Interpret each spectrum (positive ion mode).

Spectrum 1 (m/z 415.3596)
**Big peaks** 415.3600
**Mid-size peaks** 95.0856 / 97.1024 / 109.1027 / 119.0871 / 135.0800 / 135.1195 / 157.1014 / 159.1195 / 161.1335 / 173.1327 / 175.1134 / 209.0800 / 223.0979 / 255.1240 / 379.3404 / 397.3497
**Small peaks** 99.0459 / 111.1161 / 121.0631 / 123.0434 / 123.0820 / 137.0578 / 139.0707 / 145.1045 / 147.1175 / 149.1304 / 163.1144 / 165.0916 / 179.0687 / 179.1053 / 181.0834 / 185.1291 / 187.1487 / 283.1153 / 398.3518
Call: Best ion formula, uncertain: C28H47O2+. Retention 9.1 min.

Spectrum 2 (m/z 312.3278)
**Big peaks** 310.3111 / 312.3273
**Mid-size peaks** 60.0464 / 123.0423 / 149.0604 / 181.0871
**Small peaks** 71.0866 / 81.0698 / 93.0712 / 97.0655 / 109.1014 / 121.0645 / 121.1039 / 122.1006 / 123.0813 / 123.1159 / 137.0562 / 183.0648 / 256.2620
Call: Best ion formula, uncertain: C20H42NO+. Retention 10.0 min.

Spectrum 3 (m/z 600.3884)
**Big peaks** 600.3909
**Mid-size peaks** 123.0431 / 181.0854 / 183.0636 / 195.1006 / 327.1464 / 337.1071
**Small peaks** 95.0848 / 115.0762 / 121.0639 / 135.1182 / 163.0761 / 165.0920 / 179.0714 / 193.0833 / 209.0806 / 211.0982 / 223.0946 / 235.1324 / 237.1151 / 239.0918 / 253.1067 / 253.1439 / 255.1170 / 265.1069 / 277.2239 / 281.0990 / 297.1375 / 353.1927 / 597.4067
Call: Fragments with one fitting formula: 165.0920 C10H13O2+, 115.0762 C6H11O2+, 95.0848 C7H11+. Retention 8.3 min.

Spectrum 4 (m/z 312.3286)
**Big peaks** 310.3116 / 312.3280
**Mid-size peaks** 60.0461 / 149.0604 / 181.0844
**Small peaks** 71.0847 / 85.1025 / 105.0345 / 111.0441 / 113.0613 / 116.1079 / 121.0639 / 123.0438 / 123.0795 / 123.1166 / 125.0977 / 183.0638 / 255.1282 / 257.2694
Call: Best ion formula, uncertain: C20H42NO+. Retention 8.9 min.

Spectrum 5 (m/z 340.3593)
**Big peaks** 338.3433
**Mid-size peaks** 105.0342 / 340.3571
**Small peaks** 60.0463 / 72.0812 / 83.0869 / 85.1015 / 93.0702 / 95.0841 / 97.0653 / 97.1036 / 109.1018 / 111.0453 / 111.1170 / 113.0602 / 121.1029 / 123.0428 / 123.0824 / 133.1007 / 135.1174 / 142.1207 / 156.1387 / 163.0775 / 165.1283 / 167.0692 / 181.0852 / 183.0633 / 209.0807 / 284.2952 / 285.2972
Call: The ion is C22H46NO+. Retention 9.6 min.

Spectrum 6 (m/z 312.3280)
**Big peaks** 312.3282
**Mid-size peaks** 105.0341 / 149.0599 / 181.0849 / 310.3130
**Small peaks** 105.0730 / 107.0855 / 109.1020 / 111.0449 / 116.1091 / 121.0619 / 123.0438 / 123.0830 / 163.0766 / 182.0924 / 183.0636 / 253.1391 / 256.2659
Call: Best ion formula, uncertain: C20H42NO+. A better scan would help confirm this. Retention 9.5 min.

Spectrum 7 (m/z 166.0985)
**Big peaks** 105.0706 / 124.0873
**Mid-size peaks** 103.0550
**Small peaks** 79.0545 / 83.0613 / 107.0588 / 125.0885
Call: Best ion formula, uncertain: C8H12N3O+. Retention 9.5 min.
Peak formulas, by exact mass: 79.0545: C6H7+ (loss of C2H5N3O); 83.0613: C4H7N2+ (loss of C4H5NO); 124.0873: C6H10N3+ (loss of C2H2O)

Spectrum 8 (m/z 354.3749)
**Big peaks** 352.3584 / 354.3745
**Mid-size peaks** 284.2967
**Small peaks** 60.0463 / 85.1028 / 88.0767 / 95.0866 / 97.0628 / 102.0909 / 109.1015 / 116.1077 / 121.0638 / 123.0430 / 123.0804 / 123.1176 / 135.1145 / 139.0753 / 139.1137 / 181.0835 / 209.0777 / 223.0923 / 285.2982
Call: Best ion formula, uncertain: C23H48NO+. Retention 10.0 min.

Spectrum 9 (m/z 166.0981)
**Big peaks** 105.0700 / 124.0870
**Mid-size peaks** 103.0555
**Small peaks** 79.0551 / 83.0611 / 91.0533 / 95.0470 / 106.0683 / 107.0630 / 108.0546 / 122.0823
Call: Best ion formula, uncertain: C8H12N3O+. Retention 10.1 min.
Peak formulas, by exact mass: 79.0551: C6H7+ (loss of C2H5N3O); 83.0611: C4H7N2+ (loss of C4H5NO); 124.0870: C6H10N3+ (loss of C2H2O)

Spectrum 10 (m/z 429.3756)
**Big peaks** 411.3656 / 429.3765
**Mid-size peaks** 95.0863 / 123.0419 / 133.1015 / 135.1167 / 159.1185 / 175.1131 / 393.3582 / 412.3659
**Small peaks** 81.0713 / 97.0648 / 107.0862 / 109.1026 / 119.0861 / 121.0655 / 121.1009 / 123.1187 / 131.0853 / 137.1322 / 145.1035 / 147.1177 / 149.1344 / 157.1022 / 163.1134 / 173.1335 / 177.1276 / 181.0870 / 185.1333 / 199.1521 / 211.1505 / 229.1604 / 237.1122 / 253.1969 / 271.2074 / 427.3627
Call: Precursor loses H2O to 411.3656. Fragments with one fitting formula: 173.1335 C13H17+, 157.1022 C12H13+, 147.1177 C11H15+, 137.1322 C10H17+, 135.1167 C10H15+, 133.1015 C10H13+, 131.0853 C10H11+, 121.1009 C9H13+, 121.0655 C8H9O+, 119.0861 C9H11+, 107.0862 C8H11+, 95.0863 C7H11+. Retention 9.3 min.

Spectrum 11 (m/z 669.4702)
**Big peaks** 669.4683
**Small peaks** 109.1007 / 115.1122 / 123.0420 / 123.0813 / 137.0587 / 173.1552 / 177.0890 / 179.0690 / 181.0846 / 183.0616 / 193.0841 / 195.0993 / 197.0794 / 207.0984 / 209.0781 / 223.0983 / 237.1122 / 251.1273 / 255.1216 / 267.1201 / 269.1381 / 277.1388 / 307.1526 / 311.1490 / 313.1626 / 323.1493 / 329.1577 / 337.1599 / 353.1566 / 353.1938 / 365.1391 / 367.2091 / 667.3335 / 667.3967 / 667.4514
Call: Fragments with one fitting formula: 123.0813 C8H11O+, 115.1122 C7H15O+, 109.1007 C8H13+. Retention 9.9 min.

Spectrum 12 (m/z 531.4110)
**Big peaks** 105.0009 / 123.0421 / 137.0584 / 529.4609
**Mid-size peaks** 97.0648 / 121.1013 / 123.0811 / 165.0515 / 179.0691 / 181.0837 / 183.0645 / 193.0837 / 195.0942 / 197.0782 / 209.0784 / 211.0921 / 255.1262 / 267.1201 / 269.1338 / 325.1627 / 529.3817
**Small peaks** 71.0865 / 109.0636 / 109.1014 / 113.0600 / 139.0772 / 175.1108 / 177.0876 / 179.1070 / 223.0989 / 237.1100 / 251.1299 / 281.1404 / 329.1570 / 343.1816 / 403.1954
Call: The ion is C30H59O5S+. A better scan would help confirm this. Retention 10.0 min.

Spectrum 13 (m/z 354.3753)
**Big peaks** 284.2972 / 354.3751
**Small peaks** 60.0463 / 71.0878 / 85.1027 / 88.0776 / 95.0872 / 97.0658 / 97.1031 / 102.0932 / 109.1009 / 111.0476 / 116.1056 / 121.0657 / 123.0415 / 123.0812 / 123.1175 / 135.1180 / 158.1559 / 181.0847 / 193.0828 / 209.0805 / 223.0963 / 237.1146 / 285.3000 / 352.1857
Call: The ion is C23H48NO+. A better scan would help confirm this. Retention 9.5 min.

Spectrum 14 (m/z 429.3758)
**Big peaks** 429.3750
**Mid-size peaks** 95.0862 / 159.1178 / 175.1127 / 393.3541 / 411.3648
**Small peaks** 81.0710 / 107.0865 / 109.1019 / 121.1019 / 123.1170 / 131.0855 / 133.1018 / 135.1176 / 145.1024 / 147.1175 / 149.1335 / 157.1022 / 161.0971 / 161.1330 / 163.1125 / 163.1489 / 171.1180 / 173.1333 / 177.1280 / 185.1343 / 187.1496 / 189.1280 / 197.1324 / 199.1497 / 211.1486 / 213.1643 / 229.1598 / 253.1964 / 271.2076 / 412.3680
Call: Tentatively CCC(CCC(C)C1CCC2C3C(=O)C=C4CC(O)CCC4(C)C3CCC12C)C(C)C or a related isomer (C29H48O2, [M+H]+). Likely class: Steroids and steroid derivatives. Retention 9.4 min.
Peak formulas, by exact mass: 95.0862: C7H11+; 107.0865: C8H11+; 109.1019: C8H13+; 121.1019: C9H13+; 123.1170: C9H15+; 131.0855: C10H11+; 133.1018: C10H13+; 135.1176: C10H15+; 147.1175: C11H15+; 149.1335: C11H17+; 157.1022: C12H13+; 159.1178: C12H15+; 161.0971: C11H13O+; 161.1330: C12H17+; 163.1125: C11H15O+; 163.1489: C12H19+; 171.1180: C13H15+; 173.1333: C13H17+; 175.1127: C12H15O+; 177.1280: C12H17O+; 189.1280: C13H17O+; 197.1324: C15H17+; 211.1486: C16H19+; 213.1643: C16H21+; 229.1598: C16H21O+; 393.3541: C29H45+ (loss of 2 H2O); 411.3648: C29H47O+ (loss of H2O); 429.3750: C29H49O2+ precursor
Chance of each structure for C29H48O2 [M+H]+: 0.24 CCC(CCC(C)C1CCC2C3C(=O)C=C4CC(O)CCC4(C)C3CCC12C)C(C)C; 0.10 6alpha-hydroxystigmast-4-en-3-one, CCC(CCC(C)C1CCC2C3CC(O)C4=CC(=O)CCC4(C)C3CCC12C)C(C)C; 0.05 CCC(CCC(C)C1CCC2C3C(C=O)=C4CC(O)CCC4(C)C3CCC12C)C(C)C; 0.61 not listed

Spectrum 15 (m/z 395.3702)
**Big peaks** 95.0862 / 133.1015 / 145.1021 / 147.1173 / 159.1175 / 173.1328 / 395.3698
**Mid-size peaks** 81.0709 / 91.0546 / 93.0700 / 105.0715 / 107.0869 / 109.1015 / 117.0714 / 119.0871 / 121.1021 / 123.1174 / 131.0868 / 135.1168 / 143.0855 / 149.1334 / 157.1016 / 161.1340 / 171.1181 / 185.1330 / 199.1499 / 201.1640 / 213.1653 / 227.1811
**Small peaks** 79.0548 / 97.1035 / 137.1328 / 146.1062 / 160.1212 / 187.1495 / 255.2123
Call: C29H47+; most likely C29H50O2 as [M+H-2H2O]+. No structure assigned. Retention 9.2 min.
Peak formulas, by exact mass: 79.0548: C6H7+; 81.0709: C6H9+; 91.0546: C7H7+; 93.0700: C7H9+; 95.0862: C7H11+; 109.1015: C8H13+; 121.1021: C9H13+; 123.1174: C9H15+; 133.1015: C10H13+; 135.1168: C10H15+; 137.1328: C10H17+; 143.0855: C11H11+; 145.1021: C11H13+; 147.1173: C11H15+; 149.1334: C11H17+; 157.1016: C12H13+; 159.1175: C12H15+; 173.1328: C13H17+; 185.1330: C14H17+; 201.1640: C15H21+ (loss of C14H26); 255.2123: C19H27+ (loss of C10H20); 395.3698: C29H47+ precursor

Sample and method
Sample origin: Homo sapiens
Mass spectrometer: maXis
Material: infant stool
Clinical group: preterm infant
Method: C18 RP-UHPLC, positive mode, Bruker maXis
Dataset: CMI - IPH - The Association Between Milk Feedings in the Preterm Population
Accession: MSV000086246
